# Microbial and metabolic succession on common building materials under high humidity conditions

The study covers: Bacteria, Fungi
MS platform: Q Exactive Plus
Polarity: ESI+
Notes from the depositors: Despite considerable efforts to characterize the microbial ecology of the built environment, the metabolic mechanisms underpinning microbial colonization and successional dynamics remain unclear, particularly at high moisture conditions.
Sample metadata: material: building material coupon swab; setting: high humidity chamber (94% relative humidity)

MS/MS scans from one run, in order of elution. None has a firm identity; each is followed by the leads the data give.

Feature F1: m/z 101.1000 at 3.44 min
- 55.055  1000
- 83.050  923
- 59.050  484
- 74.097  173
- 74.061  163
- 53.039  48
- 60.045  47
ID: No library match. No formula scored well.

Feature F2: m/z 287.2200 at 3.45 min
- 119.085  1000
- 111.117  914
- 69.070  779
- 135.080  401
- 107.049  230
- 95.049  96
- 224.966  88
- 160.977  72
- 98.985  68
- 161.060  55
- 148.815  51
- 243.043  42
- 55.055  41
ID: Likely 2,2,4-Trimethyl-1,3-pentadienol diisobutyrate, CC(C)C(=O)OCC(C)(C)C(OC(=O)C(C)C)C(C)C (C16H30O4, [M+H]+). Confidence 0.80.
Candidates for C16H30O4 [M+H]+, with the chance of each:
  2,2,4-Trimethyl-1,3-pentadienol diisobutyrate, CC(C)C(=O)OCC(C)(C)C(OC(=O)C(C)C)C(C)C, p=0.80
  none of these, p=0.20
Assigned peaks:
  55.055 C4H7+
  69.070 C5H9+
  95.049 C6H7O+ (C10H24O3 lost)
  107.049 C7H7O+ (C9H24O3 lost)
  111.117 C8H15+ (C8H16O4 lost)
  119.085 C9H11+ (C7H20O4 lost)
  135.080 C9H11O+ (C7H20O3 lost)

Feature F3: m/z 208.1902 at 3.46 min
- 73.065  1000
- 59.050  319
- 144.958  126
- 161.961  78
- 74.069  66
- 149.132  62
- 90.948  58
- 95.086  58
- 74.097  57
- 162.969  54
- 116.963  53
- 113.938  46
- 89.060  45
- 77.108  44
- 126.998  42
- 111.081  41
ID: C10H26NO3+; most likely C10H22O3 as [M+NH4]+. No structure assigned. Class: Organooxygen compounds. Confidence 0.88.
Assigned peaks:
  59.050 C3H7O+ (C7H19NO2 lost)
  73.065 C4H9O+ (C6H17NO2 lost)
  89.060 C4H9O2+ (C6H17NO lost)
  95.086 C7H11+ (C3H15NO3 lost)
  111.081 C7H11O+ (C3H15NO2 lost)

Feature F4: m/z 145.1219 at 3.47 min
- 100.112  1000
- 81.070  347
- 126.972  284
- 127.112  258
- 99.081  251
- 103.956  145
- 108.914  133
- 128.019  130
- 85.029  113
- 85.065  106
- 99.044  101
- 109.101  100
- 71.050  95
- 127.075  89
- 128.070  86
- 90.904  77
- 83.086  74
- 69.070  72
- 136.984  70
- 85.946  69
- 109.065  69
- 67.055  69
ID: C8H17O2+; most likely C8H16O2 as [M+H]+. No structure assigned. Much of the strong signal is not assigned to this ion.

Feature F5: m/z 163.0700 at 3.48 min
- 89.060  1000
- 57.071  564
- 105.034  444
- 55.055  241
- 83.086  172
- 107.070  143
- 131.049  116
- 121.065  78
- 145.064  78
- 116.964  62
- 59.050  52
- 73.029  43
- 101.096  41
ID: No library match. No formula scored well. Low-mass fragments fit 107.070 C4H11O3+, 89.060 C4H9O2+, 59.050 C3H7O+. Possible markers: 89.060 (polyethylene glycol unit).

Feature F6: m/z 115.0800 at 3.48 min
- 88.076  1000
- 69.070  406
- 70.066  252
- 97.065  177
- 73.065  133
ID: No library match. No formula scored well.

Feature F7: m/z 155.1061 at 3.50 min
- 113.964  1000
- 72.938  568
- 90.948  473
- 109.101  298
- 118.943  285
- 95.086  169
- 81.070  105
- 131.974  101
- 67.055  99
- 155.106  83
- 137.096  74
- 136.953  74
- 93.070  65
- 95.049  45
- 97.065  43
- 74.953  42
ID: C9H15O2+; most likely C9H14O2 as [M+H]+. No structure assigned. Much of the strong signal is not assigned to this ion.

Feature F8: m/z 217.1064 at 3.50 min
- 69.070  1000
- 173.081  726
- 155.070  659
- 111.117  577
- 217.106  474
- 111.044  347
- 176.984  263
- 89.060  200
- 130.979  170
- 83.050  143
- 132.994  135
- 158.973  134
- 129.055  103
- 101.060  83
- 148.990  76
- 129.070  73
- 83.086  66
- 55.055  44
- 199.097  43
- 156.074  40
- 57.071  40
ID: C10H17O5+; most likely C10H16O5 as [M+H]+. No structure assigned. Confidence 0.88.
Candidates, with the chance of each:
  Lactone G (AA-DEG), O=C1CCCCC(=O)OCCOCCO1 as [M+H]+, p=0.30
  bis(2-hydroxyethyl) hexanedioate, O=C(CCCCC(=O)OCCO)OCCO as [M+H-H2O]+, p=0.10
  6-[2-(2-hydroxyethoxy)ethoxy]-6-oxohexanoic acid, O=C(O)CCCCC(=O)OCCOCCO as [M+H-H2O]+, p=0.03
  none of these, p=0.57
Assigned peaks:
  55.055 C4H7+ (C6H10O5 lost)
  57.071 C4H9+ (C6H8O5 lost)
  69.070 C5H9+ (C5H8O5 lost)
  83.050 C5H7O+ (C5H10O4 lost)
  83.086 C6H11+ (C4H6O5 lost)
  89.060 C4H9O2+ (C6H8O3 lost)
  101.060 C5H9O2+ (C5H8O3 lost)
  111.044 C6H7O2+ (C4H10O3 lost)
  111.117 C8H15+ (C2H2O5 lost)
  129.055 C6H9O3+ (C4H8O2 lost)
  155.070 C8H11O3+ (C2H6O2 lost)
  173.081 C8H13O4+ (C2H4O lost)
  199.097 C10H15O4+ (H2O lost)
  217.106 precursor

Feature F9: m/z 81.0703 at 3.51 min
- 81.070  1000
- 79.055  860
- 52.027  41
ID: Ion formula C6H9+; adduct and structure open. A better scan would help confirm this.

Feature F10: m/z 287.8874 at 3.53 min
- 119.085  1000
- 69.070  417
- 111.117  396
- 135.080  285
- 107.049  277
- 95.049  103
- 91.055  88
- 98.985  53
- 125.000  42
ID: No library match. No formula scored well. Low-mass fragments fit 69.070 C5H9+.

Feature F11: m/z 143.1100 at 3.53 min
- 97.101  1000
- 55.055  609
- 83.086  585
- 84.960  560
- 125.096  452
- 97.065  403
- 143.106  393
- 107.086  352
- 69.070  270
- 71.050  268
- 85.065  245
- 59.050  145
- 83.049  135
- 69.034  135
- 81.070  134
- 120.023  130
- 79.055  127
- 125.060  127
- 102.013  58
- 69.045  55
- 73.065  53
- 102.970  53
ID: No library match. No formula scored well.

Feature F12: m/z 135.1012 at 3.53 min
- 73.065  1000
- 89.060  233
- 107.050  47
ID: Likely 2-(2-Ethoxyethoxy)ethanol, CCOCCOCCO (C6H14O3, [M+H]+). Class: Organooxygen compounds. Confidence 0.80.
Candidates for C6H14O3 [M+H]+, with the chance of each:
  2-(2-Ethoxyethoxy)ethanol, CCOCCOCCO, p=0.80
  none of these, p=0.20
Assigned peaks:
  73.065 C4H9O+ (piece *CCOCC)
  89.060 C4H9O2+ (C2H6O lost)

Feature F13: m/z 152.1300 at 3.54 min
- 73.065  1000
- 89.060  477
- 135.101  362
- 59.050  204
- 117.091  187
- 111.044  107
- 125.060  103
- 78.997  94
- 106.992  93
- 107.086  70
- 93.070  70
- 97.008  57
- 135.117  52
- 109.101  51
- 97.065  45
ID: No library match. No formula scored well. Low-mass fragments fit 109.101 C8H13+, 107.086 C8H11+, 93.070 C7H9+.

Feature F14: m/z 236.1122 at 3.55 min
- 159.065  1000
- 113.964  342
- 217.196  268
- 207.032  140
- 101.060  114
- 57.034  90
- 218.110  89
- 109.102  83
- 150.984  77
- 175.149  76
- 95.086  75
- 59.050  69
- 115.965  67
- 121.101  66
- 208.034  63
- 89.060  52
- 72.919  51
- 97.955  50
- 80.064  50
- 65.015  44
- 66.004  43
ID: Tentatively triacetin, CC(=O)OCC(COC(C)=O)OC(C)=O (C9H14O6, [M+NH4]+). Confidence 0.55.
Candidates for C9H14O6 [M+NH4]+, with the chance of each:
  triacetin, CC(=O)OCC(COC(C)=O)OC(C)=O, p=0.55
  1,1-diacetyloxypropan-2-yl acetate, CC(=O)OC(C)C(OC(C)=O)OC(C)=O, p=0.08
  none of these, p=0.37
Assigned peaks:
  57.034 C3H5O+ (C6H13NO5 lost)
  59.050 C3H7O+ (C6H11NO5 lost)
  89.060 C4H9O2+ (C5H9NO4 lost)
  95.086 C7H11+ (C2H7NO6 lost)
  101.060 C5H9O2+ (C4H9NO4 lost)
  109.102 C8H13+ (CH5NO6 lost)
  159.065 C7H11O4+ (C2H7NO2 lost)

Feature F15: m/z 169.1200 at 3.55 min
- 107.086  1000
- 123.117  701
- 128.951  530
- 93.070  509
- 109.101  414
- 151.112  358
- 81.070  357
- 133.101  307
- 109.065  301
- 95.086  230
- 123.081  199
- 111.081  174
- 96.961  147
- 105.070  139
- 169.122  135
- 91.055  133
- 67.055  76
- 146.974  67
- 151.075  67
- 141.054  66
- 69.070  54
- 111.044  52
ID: C10H17O2+; most likely C10H16O2 as [M+H]+. No structure assigned. Confidence 0.86.
Assigned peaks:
  67.055 C5H7+ (C5H10O2 lost)
  69.070 C5H9+ (C5H8O2 lost)
  81.070 C6H9+ (C4H8O2 lost)
  91.055 C7H7+ (C3H10O2 lost)
  93.070 C7H9+ (C3H8O2 lost)
  95.086 C7H11+ (C3H6O2 lost)
  105.070 C8H9+ (C2H8O2 lost)
  107.086 C8H11+ (C2H6O2 lost)
  109.065 C7H9O+ (C3H8O lost)
  109.101 C8H13+ (C2H4O2 lost)
  111.044 C6H7O2+ (C4H10 lost)
  111.081 C7H11O+ (C3H6O lost)
  123.081 C8H11O+ (C2H6O lost)
  123.117 C9H15+ (CH2O2 lost)
  133.101 C10H13+ (2 H2O lost)
  151.112 C10H15O+ (H2O lost)
  169.122 precursor

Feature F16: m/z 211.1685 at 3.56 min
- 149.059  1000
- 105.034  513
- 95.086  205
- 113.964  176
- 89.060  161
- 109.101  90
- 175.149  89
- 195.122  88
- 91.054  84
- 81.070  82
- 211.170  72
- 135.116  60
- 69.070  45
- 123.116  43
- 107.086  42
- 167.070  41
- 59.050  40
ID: C13H23O2+; most likely C13H22O2 as [M+H]+. No structure assigned. Much of the strong signal is not assigned to this ion.

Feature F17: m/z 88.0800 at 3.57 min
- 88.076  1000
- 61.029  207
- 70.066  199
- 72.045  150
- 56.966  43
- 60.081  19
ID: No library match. No formula scored well.

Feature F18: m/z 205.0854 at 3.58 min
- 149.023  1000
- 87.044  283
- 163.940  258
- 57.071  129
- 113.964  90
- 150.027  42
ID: Tentatively Monobutyl phthalate, CCCCOC(=O)c1ccccc1C(=O)O (C12H14O4, [M+H-H2O]+). Confidence 0.64.
Candidates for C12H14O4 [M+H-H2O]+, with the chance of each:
  Monobutyl phthalate, CCCCOC(=O)c1ccccc1C(=O)O, p=0.64
  none of these, p=0.36
Assigned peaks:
  57.071 C4H9+ (C8H4O3 lost)
  87.044 C4H7O2+ (C8H6O lost)
  149.023 C8H5O3+ (C4H8 lost)

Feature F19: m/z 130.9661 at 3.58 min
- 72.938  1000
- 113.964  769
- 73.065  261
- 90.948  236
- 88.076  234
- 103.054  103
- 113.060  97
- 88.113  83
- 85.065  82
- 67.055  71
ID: Reads as iron adduct ion (FeC2H5NO2+). Confidence 0.97.

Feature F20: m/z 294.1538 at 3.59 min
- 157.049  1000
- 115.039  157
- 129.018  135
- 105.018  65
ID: Likely Triethyl citrate, CCOC(=O)CC(O)(CC(=O)OCC)C(=O)OCC (C12H20O7, [M+NH4]+). Class: Carboxylic acids and derivatives. Confidence 0.88.
Candidates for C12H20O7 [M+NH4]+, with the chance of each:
  Triethyl citrate, CCOC(=O)CC(O)(CC(=O)OCC)C(=O)OCC, p=0.88
  none of these, p=0.12
Assigned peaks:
  105.018 C3H5O4+ (C9H19NO3 lost)
  115.039 C5H7O3+ (C7H17NO4 lost)
  129.018 C5H5O4+ (C7H19NO3 lost)
  157.049 C7H9O4+ (C5H15NO3 lost)

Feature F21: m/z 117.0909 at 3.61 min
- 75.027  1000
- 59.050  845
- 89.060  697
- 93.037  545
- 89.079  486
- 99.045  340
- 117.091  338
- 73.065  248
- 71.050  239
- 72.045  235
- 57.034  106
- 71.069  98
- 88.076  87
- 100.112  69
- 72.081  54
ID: Ion formula C6H13O2+; adduct and structure open. Much of the strong signal is not assigned to this ion.

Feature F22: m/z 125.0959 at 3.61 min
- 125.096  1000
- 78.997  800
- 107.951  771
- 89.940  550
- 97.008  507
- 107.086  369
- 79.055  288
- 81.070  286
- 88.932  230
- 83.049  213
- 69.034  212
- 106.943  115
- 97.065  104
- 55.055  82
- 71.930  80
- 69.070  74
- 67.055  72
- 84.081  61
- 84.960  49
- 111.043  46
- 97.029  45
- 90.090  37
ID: Ion formula C8H13O+; adduct and structure open. A better scan would help confirm this. Much of the strong signal is not assigned to this ion.
